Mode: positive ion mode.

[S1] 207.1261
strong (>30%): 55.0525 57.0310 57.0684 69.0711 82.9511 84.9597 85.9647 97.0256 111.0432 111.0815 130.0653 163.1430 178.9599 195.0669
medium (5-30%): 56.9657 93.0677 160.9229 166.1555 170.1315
No confident match or formula. It comes off at 861 s.

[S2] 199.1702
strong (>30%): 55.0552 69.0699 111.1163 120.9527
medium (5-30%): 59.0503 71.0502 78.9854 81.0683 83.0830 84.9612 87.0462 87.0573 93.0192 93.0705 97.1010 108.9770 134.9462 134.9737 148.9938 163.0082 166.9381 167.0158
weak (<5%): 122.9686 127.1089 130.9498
Ion C12H23O2+, likely [M+H]+ of C12H22O2; structure open. It comes off at 864 s.
Peaks:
55.0552: C4H7+ (C8H16O2 lost)
59.0503: C3H7O+ (C9H16O lost)
69.0699: C5H9+ (C7H14O2 lost)
71.0502: C4H7O+ (C8H16O lost)
93.0705: C7H9+ (C5H14O2 lost)
97.1010: C7H13+ (C5H10O2 lost)
111.1163: C8H15+ (C4H8O2 lost)

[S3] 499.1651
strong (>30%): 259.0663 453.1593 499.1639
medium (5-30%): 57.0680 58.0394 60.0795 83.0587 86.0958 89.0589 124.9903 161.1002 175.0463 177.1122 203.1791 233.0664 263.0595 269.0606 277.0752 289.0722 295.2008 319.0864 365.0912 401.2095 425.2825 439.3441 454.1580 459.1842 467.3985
Precursor loses CH2O2 to 453.1593. It comes off at 867 s.

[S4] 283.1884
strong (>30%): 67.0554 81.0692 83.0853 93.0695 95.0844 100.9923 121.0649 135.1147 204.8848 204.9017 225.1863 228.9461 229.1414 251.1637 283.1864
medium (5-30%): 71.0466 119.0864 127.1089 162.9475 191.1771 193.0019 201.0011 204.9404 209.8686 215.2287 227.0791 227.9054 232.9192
Formula candidates: C14H28NaO4+, score 0.08. It comes off at 870 s.

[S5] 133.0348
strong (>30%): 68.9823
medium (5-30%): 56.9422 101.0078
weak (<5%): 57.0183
Reads as magnesium adduct ion (MgC3H9O4+). It comes off at 872 s.

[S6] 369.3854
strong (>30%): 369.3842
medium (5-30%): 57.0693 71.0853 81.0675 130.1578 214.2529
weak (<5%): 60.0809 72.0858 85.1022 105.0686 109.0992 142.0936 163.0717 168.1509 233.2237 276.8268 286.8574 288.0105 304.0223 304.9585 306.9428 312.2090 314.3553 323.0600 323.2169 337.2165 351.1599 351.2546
Ion C23H49N2O+, likely [M+H]+ of C23H48N2O; structure open. It comes off at 873 s.

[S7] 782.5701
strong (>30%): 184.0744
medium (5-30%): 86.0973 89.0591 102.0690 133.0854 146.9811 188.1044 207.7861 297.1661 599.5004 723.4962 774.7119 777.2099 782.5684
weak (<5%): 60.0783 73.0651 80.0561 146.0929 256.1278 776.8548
Likely the lipid PC 36:4 (C44H80NO8P, [M+H]+). It comes off at 878 s.
Peaks:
73.0651: C4H9O+
86.0973: C5H12N+
184.0744: C5H15NO4P+
297.1661: C23H21+
723.4962: C41H72O8P+ (C3H9N lost)
782.5684: C44H81NO8P+ precursor

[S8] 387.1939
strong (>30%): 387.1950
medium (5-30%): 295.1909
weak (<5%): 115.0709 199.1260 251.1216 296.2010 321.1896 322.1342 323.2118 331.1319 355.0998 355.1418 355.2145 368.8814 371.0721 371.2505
Ion formula probably C21H27N2O5+. A better scan would help confirm this. It comes off at 890 s.

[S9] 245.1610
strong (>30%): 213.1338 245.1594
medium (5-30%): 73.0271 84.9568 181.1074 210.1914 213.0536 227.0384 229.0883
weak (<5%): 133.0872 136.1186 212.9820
Precursor loses CH4O to 213.1338. Formula candidates: C10H21N4O3+, score 0.11. It comes off at 891 s.

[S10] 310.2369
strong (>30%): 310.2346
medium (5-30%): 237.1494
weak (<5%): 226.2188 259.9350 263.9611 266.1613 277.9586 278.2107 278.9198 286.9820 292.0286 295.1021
The ion is C16H33NNaO3+. Another ion of the same compound would help confirm this. It comes off at 892 s.

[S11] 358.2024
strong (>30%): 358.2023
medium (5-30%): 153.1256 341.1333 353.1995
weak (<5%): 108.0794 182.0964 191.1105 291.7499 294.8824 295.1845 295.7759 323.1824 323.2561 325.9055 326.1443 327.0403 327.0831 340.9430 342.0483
The ion is C21H28NO4+. A better scan would help confirm this. It comes off at 892 s.

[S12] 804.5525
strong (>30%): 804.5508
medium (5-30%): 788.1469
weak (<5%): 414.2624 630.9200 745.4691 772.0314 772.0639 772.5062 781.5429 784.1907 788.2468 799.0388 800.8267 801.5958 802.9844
Ion formula probably C44H80NNaO8P+. Another ion of the same compound would help confirm this. It comes off at 900 s.

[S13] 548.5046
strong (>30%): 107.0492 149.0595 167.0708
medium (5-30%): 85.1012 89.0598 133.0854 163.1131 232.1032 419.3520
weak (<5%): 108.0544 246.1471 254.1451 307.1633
Likely Irganox 1076, CCCCCCCCCCCCCCCCCCOC(=O)CCc1cc(C(C)(C)C)c(O)c(C(C)(C)C)c1 or a close isomer (C35H62O3, [M+NH4]+). Class: Fatty Acyls. It comes off at 900 s.
Possible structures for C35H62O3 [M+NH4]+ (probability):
Irganox 1076, CCCCCCCCCCCCCCCCCCOC(=O)CCc1cc(C(C)(C)C)c(O)c(C(C)(C)C)c1: 35%
octadecyl 3-(2,3-ditert-butyl-4-hydroxyphenyl)propanoate, CCCCCCCCCCCCCCCCCCOC(=O)CCc1ccc(O)c(C(C)(C)C)c1C(C)(C)C: 5%
something else: 60%
Peaks:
85.1012: C6H13+
107.0492: C7H7O+
149.0595: C9H9O2+
163.1131: C11H15O+
167.0708: C9H11O3+
419.3520: C27H47O3+ (C8H19N lost)

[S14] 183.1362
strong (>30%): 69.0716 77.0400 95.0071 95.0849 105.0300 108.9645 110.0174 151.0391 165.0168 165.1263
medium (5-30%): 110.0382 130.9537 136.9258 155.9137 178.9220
Precursor loses H2O to 165.1263. It comes off at 902 s.

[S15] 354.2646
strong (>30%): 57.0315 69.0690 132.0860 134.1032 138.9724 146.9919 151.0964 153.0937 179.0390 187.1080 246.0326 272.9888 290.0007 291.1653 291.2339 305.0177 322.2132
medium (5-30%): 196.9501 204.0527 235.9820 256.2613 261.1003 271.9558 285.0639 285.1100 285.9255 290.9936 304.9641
Ion formula probably C20H36NO4+. Some main peaks are unassigned, so the spectrum may be mixed. It comes off at 904 s.

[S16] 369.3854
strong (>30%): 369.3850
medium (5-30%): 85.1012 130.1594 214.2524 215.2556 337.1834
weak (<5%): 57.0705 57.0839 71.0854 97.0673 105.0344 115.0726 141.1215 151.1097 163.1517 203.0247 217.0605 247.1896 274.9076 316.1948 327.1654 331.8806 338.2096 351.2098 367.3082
Ion C23H49N2O+, likely [M+H]+ of C23H48N2O; structure open. It comes off at 904 s.
Peaks:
57.0705: C4H9+
71.0854: C5H11+
85.1012: C6H13+
130.1594: C8H20N+
214.2524: C14H32N+ (C9H17NO lost)
369.3850: C23H49N2O+ precursor

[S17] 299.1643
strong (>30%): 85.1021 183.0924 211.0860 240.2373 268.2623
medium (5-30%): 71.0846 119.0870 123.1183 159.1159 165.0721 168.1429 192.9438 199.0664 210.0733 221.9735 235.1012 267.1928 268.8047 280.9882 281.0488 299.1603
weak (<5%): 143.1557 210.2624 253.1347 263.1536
Ion formula probably C17H24NaO3+. Another ion of the same compound would help confirm this. Some main peaks are unassigned, so the spectrum may be mixed. It comes off at 905 s.

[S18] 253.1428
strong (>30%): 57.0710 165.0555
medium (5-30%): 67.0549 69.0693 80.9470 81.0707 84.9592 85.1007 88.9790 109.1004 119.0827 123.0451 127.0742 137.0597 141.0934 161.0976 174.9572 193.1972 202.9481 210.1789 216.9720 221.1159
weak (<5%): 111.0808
Ion C14H21O4+, likely [M+H]+ of C14H20O4; structure open. A better scan would help confirm this. It comes off at 905 s.
Peaks:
57.0710: C4H9+ (C10H12O4 lost)
67.0549: C5H7+ (C9H14O4 lost)
69.0693: C5H9+ (C9H12O4 lost)
81.0707: C6H9+ (C8H12O4 lost)
85.1007: C6H13+ (C8H8O4 lost)
109.1004: C8H13+ (C6H8O4 lost)
111.0808: C7H11O+ (C7H10O3 lost)
123.0451: C7H7O2+ (C7H14O2 lost)
137.0597: C8H9O2+ (C6H12O2 lost)
161.0976: C11H13O+ (C3H8O3 lost)
165.0555: C9H9O3+ (C5H12O lost)
221.1159: C13H17O3+ (CH4O lost)

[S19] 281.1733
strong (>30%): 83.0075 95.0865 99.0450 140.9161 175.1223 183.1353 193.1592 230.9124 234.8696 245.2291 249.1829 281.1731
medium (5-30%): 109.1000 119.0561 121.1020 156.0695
Unknown. It comes off at 905 s.

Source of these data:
Species: Mus musculus
MS platform: 6545 Q-TOF LC/MS
Study design: Bronchoalveolar lavage fluid from mice with or without induced acute respiratory distress syndrome was analysed by untargeted metabolomics. ARDS mice were treated with engineered extracellular vesicles carrying IL-10 or IL-4, and compared with sham-treated and LPS-only mice and with healthy controls.
Extract: chloroform-methanol-water (1:3:1)
Treatment: IL-10 engineered extracellular vesicles
Latitude and longitude as deposited: 40.00 N, 83.02 W
Health: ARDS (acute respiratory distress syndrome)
Material: bronchoalveolar lavage fluid
Project: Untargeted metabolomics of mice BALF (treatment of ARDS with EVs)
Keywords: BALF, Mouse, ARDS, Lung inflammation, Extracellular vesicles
